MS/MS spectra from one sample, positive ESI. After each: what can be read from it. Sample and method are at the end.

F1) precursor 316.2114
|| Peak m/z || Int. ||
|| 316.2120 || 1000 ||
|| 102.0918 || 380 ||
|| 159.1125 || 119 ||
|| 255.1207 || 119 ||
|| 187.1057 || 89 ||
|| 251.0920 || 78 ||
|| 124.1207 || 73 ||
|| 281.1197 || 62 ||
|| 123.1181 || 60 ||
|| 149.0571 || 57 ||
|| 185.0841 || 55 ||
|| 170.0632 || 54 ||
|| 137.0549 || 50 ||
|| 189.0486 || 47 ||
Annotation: Ion formula probably C16H30NO5+. A better scan would help confirm this. Observed at 133 s.

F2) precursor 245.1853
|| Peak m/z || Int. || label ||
|| 245.1865 || 1000 || C12H25N2O3+ precursor ||
|| 86.0965 || 680 || C5H12N+ ||
|| 199.1350 || 149 || C11H19O3+ loss of CH6N2 ||
|| 211.1288 || 125 ||  ||
|| 218.1829 || 87 ||  ||
|| 229.1422 || 84 ||  ||
|| 100.0490 || 82 ||  ||
|| 236.1466 || 82 ||  ||
|| 197.1303 || 77 || C10H17N2O2+ loss of C2H8O ||
|| 199.1833 || 77 ||  ||
|| 227.1029 || 77 ||  ||
|| 87.0998 || 72 ||  ||
|| 243.1352 || 72 ||  ||
|| 198.1312 || 67 ||  ||
Annotation: C12H25N2O3+; most likely C12H24N2O3 as [M+H]+. No structure assigned. Likely class: Carboxylic acids and derivatives. Observed at 134 s.
Structure candidates for C12H24N2O3 [M+H]+, most likely first: Leucylleucine, CC(C)CC(N)C(=O)NC(CC(C)C)C(=O)O, p=0.11 | H-Leu-Ile-OH, CCC(C)C(NC(=O)C(N)CC(C)C)C(=O)O, p=0.07 | not listed, p=0.82

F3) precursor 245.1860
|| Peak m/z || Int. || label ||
|| 245.1864 || 1000 || C12H25N2O3+ precursor ||
|| 86.0965 || 587 || C5H12N+ ||
|| 198.1318 || 155 ||  ||
|| 132.1011 || 83 || C6H14NO2+ ||
|| 205.0977 || 74 ||  ||
|| 224.0786 || 64 ||  ||
|| 197.1319 || 61 ||  ||
|| 87.0996 || 51 ||  ||
|| 157.0310 || 51 ||  ||
|| 133.1098 || 47 ||  ||
|| 199.1345 || 45 ||  ||
|| 227.1308 || 45 ||  ||
|| 168.0665 || 40 ||  ||
|| 175.0884 || 40 ||  ||
Annotation: C12H25N2O3+; most likely C12H24N2O3 as [M+H]+. No structure assigned. Likely class: Carboxylic acids and derivatives. Observed at 136 s.
Structure candidates for C12H24N2O3 [M+H]+, most likely first: Leucylleucine, CC(C)CC(N)C(=O)NC(CC(C)C)C(=O)O, p=0.09 | H-Leu-Ile-OH, CCC(C)C(NC(=O)C(N)CC(C)C)C(=O)O, p=0.07 | not listed, p=0.84

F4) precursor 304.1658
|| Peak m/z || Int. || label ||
|| 304.1644 || 1000 || C16H22N3O3+ precursor ||
|| 188.0713 || 749 || C11H10NO2+ ||
|| 159.0910 || 443 || C10H11N2+ ||
|| 205.0972 || 443 || C11H13N2O2+ loss of C5H9NO ||
|| 287.1382 || 437 || C16H19N2O3+ loss of NH3 ||
|| 246.0286 || 210 ||  ||
|| 198.0411 || 204 ||  ||
|| 206.1060 || 204 ||  ||
|| 227.1209 || 204 ||  ||
|| 121.0783 || 198 ||  ||
|| 213.1352 || 198 ||  ||
|| 129.1081 || 186 ||  ||
|| 144.0706 || 186 ||  ||
|| 158.1175 || 180 || C8H16NO2+ ||
Annotation: Likely Val-trp, CC(C)C(N)C(=O)NC(Cc1c[nH]c2ccccc12)C(=O)O or a close isomer (C16H21N3O3, [M+H]+). Observed at 141 s.
Structure candidates for C16H21N3O3 [M+H]+, most likely first: Val-trp, CC(C)C(N)C(=O)NC(Cc1c[nH]c2ccccc12)C(=O)O, p=0.40 | tryptophylvaline, CC(C)C(NC(=O)C(N)Cc1c[nH]c2ccccc12)C(=O)O, p=0.08 | 2-(2-aminopentanoylamino)-3-(1H-indol-3-yl)propanoic acid, CCCC(N)C(=O)NC(Cc1c[nH]c2ccccc12)C(=O)O, p=0.04 | not listed, p=0.48

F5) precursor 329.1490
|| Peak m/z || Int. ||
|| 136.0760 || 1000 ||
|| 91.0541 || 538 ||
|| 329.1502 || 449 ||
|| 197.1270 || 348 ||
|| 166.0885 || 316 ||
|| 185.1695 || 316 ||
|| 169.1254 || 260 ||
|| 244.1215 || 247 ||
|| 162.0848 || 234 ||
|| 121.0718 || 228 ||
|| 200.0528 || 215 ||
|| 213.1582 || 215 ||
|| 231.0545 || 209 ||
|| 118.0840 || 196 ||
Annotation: Ion formula probably C18H21N2O4+. Observed at 143 s.

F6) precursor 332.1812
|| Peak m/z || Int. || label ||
|| 162.0769 || 1000 || C6H12NO4+ ||
|| 171.1131 || 534 || C8H15N2O2+ ||
|| 143.1185 || 437 || C7H15N2O+ ||
|| 332.1830 || 183 || C14H26N3O6+ precursor ||
|| 330.2266 || 125 ||  ||
|| 163.0814 || 113 ||  ||
|| 116.0701 || 100 || C5H10NO2+ ||
|| 275.1620 || 89 || C12H23N2O5+ loss of C2H3NO ||
|| 201.1202 || 79 ||  ||
|| 289.1437 || 78 ||  ||
|| 144.1187 || 76 ||  ||
|| 86.0951 || 72 || C5H12N+ ||
|| 84.0438 || 66 || C4H6NO+ ||
|| 172.1160 || 66 ||  ||
Annotation: Ion formula probably C14H26N3O6+. Observed at 144 s.

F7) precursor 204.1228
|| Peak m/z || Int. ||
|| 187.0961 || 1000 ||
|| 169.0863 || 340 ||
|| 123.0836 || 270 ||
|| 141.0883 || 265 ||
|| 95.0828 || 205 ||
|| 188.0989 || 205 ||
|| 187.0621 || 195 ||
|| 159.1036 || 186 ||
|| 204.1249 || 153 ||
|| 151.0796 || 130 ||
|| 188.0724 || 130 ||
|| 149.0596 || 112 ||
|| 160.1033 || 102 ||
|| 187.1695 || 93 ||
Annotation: The ion is C9H18NO4+. A better scan would help confirm this. Much of the strong signal is not assigned to this ion. Observed at 146 s.

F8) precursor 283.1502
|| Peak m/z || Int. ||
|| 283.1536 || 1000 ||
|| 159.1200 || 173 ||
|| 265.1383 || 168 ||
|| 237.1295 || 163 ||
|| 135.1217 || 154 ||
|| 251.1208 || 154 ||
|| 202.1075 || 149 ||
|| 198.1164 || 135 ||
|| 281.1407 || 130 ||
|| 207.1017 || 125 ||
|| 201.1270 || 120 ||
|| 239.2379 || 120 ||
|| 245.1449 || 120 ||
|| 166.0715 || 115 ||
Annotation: Ion formula probably C15H23O5+. A better scan would help confirm this. Observed at 154 s.

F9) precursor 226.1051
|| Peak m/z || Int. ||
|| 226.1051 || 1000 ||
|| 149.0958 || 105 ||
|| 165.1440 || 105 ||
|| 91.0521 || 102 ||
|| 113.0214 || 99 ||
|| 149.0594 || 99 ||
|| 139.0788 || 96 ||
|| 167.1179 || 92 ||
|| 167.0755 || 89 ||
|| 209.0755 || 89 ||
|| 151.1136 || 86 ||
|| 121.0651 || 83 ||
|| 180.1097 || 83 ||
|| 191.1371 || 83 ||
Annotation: The ion is C9H17NNaO4+. This ion alone may not settle the call. Observed at 157 s.

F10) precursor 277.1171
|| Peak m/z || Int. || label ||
|| 120.0814 || 1000 || C8H10N+ ||
|| 83.0480 || 313 || C5H7O+ ||
|| 241.1394 || 274 ||  ||
|| 103.0417 || 199 ||  ||
|| 224.0788 || 174 ||  ||
|| 86.0944 || 169 ||  ||
|| 178.0576 || 159 ||  ||
|| 217.1485 || 159 ||  ||
|| 261.1668 || 159 ||  ||
|| 232.1120 || 154 ||  ||
|| 231.1239 || 149 ||  ||
|| 118.0644 || 144 || C8H8N+ ||
|| 136.0587 || 144 || C4H10NO4+ ||
|| 141.0918 || 144 || C8H13O2+ ||
Annotation: C14H17N2O4+; most likely C14H16N2O4 as [M+H]+. No structure assigned. A better scan would help confirm this. Observed at 157 s.

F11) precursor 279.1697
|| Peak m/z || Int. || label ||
|| 279.1701 || 1000 || C15H23N2O3+ precursor ||
|| 120.0812 || 624 || C8H10N+ ||
|| 166.0888 || 227 ||  ||
|| 86.0961 || 155 || C5H12N+ ||
|| 233.1629 || 122 || C14H21N2O+ loss of CH2O2 ||
|| 121.0852 || 92 ||  ||
|| 141.0949 || 73 ||  ||
|| 120.1401 || 66 ||  ||
|| 250.0654 || 62 ||  ||
|| 107.0723 || 57 ||  ||
|| 84.0511 || 55 ||  ||
|| 119.0512 || 50 ||  ||
|| 120.0267 || 50 ||  ||
|| 160.0705 || 49 ||  ||
Annotation: C15H23N2O3+; most likely C15H22N2O3 as [M+H]+. No structure assigned. Likely class: Carboxylic acids and derivatives. Observed at 158 s.
Structure candidates for C15H22N2O3 [M+H]+, most likely first: H-Leu-Phe-OH, CC(C)CC(N)C(=O)NC(Cc1ccccc1)C(=O)O, p=0.18 | H-Ile-Phe, CCC(C)C(N)C(=O)NC(Cc1ccccc1)C(=O)O, p=0.04 | not listed, p=0.78

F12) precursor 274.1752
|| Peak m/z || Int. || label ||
|| 160.1352 || 1000 || C8H18NO2+ ||
|| 274.1765 || 242 || C12H24N3O4+ precursor ||
|| 228.1352 || 204 || C10H18N3O3+ loss of C2H6O ||
|| 172.0635 || 158 ||  ||
|| 205.0523 || 154 ||  ||
|| 86.0980 || 150 || C5H12N+ ||
|| 97.0658 || 150 || C6H9O+ ||
|| 143.1214 || 146 ||  ||
|| 92.0411 || 131 ||  ||
|| 257.1627 || 123 ||  ||
|| 171.1129 || 115 || C8H15N2O2+ ||
|| 169.0207 || 108 ||  ||
|| 195.0648 || 108 ||  ||
|| 195.1426 || 108 ||  ||
Annotation: Ion formula probably C12H24N3O4+. This ion alone may not settle the call. Observed at 161 s.

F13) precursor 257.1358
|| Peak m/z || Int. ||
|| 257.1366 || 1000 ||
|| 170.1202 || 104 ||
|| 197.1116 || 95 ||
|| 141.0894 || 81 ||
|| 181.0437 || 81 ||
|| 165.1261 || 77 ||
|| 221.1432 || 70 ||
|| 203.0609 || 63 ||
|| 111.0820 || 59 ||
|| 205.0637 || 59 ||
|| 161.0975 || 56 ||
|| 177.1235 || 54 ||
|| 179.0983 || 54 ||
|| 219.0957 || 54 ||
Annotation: Ion formula probably C11H22NaO5+. This ion alone may not settle the call. Observed at 161 s.

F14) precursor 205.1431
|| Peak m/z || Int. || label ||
|| 141.0918 || 1000 || C8H13O2+ loss of C2H8O2 ||
|| 142.0974 || 199 ||  ||
|| 187.1317 || 177 || C10H19O3+ loss of H2O ||
|| 97.0640 || 150 || C6H9O+ ||
|| 134.9415 || 124 ||  ||
|| 99.0734 || 120 ||  ||
|| 123.0822 || 120 || C8H11O+ loss of C2H10O3 ||
|| 188.1343 || 120 ||  ||
|| 205.1403 || 120 ||  ||
|| 106.0732 || 113 ||  ||
|| 131.9715 || 113 ||  ||
|| 158.0386 || 113 ||  ||
|| 113.0596 || 109 ||  ||
|| 141.0635 || 109 ||  ||
Annotation: C10H21O4+; most likely C10H20O4 as [M+H]+. No structure assigned. A better scan would help confirm this. Observed at 165 s.

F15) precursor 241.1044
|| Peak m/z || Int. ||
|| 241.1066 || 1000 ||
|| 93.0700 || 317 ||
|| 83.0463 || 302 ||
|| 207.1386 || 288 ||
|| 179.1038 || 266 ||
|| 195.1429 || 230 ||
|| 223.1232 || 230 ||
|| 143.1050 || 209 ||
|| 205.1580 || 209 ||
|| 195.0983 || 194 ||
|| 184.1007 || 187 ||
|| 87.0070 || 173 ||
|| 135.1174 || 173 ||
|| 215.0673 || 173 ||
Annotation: Ion formula probably C10H18NaO5+. This ion alone may not settle the call. Observed at 172 s.

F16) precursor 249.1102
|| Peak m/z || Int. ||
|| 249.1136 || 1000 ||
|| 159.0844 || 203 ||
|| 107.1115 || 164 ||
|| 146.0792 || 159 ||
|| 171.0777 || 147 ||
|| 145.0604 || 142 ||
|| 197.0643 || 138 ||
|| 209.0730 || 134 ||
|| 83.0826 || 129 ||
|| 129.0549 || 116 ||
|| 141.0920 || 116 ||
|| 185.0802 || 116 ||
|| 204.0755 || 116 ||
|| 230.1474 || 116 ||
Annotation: Ion formula probably C14H17O4+. A better scan would help confirm this. Much of the strong signal is not assigned to this ion. Observed at 173 s.

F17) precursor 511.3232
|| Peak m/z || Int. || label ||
|| 267.1565 || 1000 ||  ||
|| 268.1608 || 222 ||  ||
|| 181.0498 || 143 || C9H9O4+ ||
|| 171.1093 || 90 ||  ||
|| 143.1187 || 67 ||  ||
|| 343.0994 || 56 ||  ||
|| 479.2819 || 44 ||  ||
|| 269.1634 || 40 ||  ||
|| 509.2492 || 38 ||  ||
|| 508.6099 || 36 ||  ||
|| 253.1389 || 35 ||  ||
|| 166.0923 || 32 ||  ||
|| 268.1380 || 28 ||  ||
|| 186.1256 || 27 ||  ||
Annotation: Ion formula probably C26H48NaO8+. This ion alone may not settle the call. Observed at 178 s.

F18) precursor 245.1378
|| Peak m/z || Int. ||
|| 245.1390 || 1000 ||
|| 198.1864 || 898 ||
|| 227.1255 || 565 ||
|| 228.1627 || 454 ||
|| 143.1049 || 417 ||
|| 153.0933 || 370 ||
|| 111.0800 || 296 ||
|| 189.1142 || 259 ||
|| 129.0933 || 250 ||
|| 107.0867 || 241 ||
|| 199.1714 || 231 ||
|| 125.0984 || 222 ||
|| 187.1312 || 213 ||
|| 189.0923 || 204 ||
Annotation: Ion formula probably C12H21O5+. A better scan would help confirm this. Observed at 182 s.

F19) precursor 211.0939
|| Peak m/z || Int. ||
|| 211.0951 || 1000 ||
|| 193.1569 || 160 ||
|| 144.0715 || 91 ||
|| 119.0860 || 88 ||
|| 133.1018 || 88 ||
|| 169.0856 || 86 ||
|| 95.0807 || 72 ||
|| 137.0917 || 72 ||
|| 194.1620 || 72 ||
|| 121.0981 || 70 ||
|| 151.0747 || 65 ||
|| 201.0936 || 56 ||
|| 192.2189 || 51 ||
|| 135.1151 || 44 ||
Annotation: Ion formula probably C11H15O4+. A better scan would help confirm this. Observed at 188 s.

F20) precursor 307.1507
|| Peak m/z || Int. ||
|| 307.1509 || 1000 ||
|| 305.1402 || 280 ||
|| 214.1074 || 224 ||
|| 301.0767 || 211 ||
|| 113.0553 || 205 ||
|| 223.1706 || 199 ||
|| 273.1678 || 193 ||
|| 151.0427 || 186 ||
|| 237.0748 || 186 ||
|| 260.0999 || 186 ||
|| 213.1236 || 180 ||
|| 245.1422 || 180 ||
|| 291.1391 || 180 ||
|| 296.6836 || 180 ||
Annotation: Ion formula probably C17H23O5+. A better scan would help confirm this. Much of the strong signal is not assigned to this ion. Observed at 189 s.

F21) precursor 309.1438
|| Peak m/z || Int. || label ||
|| 309.1443 || 1000 || C15H21N2O5+ precursor ||
|| 291.1338 || 729 || C15H19N2O4+ loss of H2O ||
|| 292.1382 || 119 ||  ||
|| 273.1244 || 78 || C15H17N2O3+ loss of 2 H2O ||
|| 307.1548 || 42 ||  ||
|| 113.0581 || 41 || C6H9O2+ ||
|| 291.1886 || 40 ||  ||
|| 121.0388 || 39 || C6H5N2O+ ||
|| 153.0932 || 31 ||  ||
|| 293.2106 || 31 ||  ||
|| 99.0774 || 28 ||  ||
|| 293.1384 || 26 ||  ||
|| 95.0520 || 25 ||  ||
|| 141.0965 || 25 ||  ||
Annotation: C15H21N2O5+; most likely C15H20N2O5 as [M+H]+. No structure assigned. Observed at 192 s.

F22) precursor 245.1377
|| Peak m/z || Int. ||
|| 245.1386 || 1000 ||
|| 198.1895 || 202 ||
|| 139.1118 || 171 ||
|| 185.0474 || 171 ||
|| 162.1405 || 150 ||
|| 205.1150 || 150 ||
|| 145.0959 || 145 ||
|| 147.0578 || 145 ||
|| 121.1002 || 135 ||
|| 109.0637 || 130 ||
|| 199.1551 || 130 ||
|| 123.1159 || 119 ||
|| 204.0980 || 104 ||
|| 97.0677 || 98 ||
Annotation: The ion is C12H21O5+. A better scan would help confirm this. Observed at 193 s.

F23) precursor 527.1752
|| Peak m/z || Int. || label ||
|| 181.0499 || 1000 || C9H9O4+ ||
|| 185.0808 || 284 || C9H13O4+ ||
|| 343.1071 || 187 ||  ||
|| 199.0604 || 121 || C9H11O5+ ||
|| 182.0519 || 120 ||  ||
|| 325.0924 || 108 || C15H17O8+ ||
|| 155.0709 || 78 || C8H11O3+ ||
|| 153.0569 || 72 ||  ||
|| 317.1261 || 66 || C14H21O8+ ||
|| 181.0115 || 60 || C8H5O5+ ||
|| 183.0526 || 57 ||  ||
|| 200.0599 || 56 ||  ||
|| 140.0460 || 55 ||  ||
|| 123.0454 || 54 || C7H7O2+ ||
Annotation: [M+H]+ of C24H30O13; a weak lead is COc1cc(C(=O)OCC2OC(Oc3cc(OC)c(OC)c(OC)c3)C(O)C(O)C2O)cc(OC)c1O or something close to it. Likely class: Tannins. Observed at 196 s.
Structure candidates for C24H30O13 [M+H]+, most likely first: COc1cc(C(=O)OCC2OC(Oc3cc(OC)c(OC)c(OC)c3)C(O)C(O)C2O)cc(OC)c1O, p=0.12 | COc1cc(OC)c(OC2OC(COC(=O)c3cc(OC)c(O)c(OC)c3)C(O)C(O)C2O)c(OC)c1 (in silico), p=0.04 | not listed, p=0.84

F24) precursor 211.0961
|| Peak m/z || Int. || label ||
|| 149.0596 || 1000 || C9H9O2+ (piece *CCOC(=O)c1ccccc1) ||
|| 105.0333 || 524 || C7H5O+ benzoyl ||
|| 150.0631 || 161 ||  ||
|| 123.0453 || 109 || C7H7O2+ (piece *OC(=O)c1ccccc1) ||
|| 124.0458 || 82 ||  ||
|| 89.0603 || 74 || C4H9O2+ (piece *CCOCCO) ||
|| 149.1397 || 74 ||  ||
|| 159.1194 || 70 ||  ||
|| 106.0526 || 68 ||  ||
|| 163.0649 || 58 ||  ||
|| 99.0437 || 56 || C5H7O2+ ||
|| 138.0054 || 49 ||  ||
|| 193.1587 || 47 ||  ||
|| 151.0648 || 45 ||  ||
Annotation: Likely 2-(2-Hydroxyethoxy)ethyl benzoate, O=C(OCCOCCO)c1ccccc1 (C11H14O4, [M+H]+). Likely class: Benzene and substituted derivatives. Observed at 197 s.
Structure candidates for C11H14O4 [M+H]+, most likely first: 2-(2-Hydroxyethoxy)ethyl benzoate, O=C(OCCOCCO)c1ccccc1, p=0.73 | not listed, p=0.27

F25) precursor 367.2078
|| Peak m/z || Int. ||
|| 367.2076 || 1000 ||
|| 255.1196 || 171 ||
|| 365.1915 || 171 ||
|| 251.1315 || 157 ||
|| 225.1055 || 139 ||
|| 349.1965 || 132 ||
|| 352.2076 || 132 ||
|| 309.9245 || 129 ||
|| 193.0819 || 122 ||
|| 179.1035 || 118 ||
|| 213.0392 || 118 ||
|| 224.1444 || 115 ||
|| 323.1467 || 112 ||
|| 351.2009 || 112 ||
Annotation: Ion formula probably C18H32NaO6+. This ion alone may not settle the call. Observed at 200 s.

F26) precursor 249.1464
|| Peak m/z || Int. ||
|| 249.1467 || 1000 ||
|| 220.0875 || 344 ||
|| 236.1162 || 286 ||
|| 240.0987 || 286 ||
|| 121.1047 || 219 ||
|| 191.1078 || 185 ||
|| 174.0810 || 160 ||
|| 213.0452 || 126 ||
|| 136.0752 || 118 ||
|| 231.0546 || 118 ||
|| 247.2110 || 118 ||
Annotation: Ion formula probably C13H22NaO3+. This ion alone may not settle the call. Observed at 205 s.

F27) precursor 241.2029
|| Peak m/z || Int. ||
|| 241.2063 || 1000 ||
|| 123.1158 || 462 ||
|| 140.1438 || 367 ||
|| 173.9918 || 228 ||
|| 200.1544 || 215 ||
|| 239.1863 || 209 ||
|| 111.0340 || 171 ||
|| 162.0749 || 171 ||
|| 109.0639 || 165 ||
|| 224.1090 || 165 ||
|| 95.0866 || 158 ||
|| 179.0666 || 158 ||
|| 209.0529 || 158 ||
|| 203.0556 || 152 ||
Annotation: Small ions: 140.1438 C9H18N+. Observed at 209 s.

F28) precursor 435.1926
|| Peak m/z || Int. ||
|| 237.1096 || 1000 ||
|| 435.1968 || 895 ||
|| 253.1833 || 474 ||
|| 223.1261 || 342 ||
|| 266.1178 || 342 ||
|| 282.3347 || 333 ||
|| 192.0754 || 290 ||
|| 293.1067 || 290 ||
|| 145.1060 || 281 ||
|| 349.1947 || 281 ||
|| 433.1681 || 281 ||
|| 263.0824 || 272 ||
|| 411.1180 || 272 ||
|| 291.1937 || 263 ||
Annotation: Ranked ion formulas (unconfirmed): C22H31N2O5S+ 0.09. Neutral losses: C3H2O3 to 349.1947. Observed at 210 s.

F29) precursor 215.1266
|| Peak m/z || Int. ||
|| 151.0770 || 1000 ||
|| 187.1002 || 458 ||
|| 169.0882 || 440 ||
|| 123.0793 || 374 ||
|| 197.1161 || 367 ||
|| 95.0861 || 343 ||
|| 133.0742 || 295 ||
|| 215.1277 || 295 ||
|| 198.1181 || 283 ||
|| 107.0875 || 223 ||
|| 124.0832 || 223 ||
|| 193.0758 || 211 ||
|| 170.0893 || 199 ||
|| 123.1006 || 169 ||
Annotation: The ion is C11H19O4+. A better scan would help confirm this. Much of the strong signal is not assigned to this ion. Observed at 211 s.

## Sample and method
Organism or sample type: Homo sapiens
Instrument: maXis
Sample metadata: material: skin swab, chest; time: Week 8; method: reverse phase C18, positive ESI, Maxis Impact II; clinical group: healthy
Data set: Lululemon clothes study
Tags: clothes, beauty
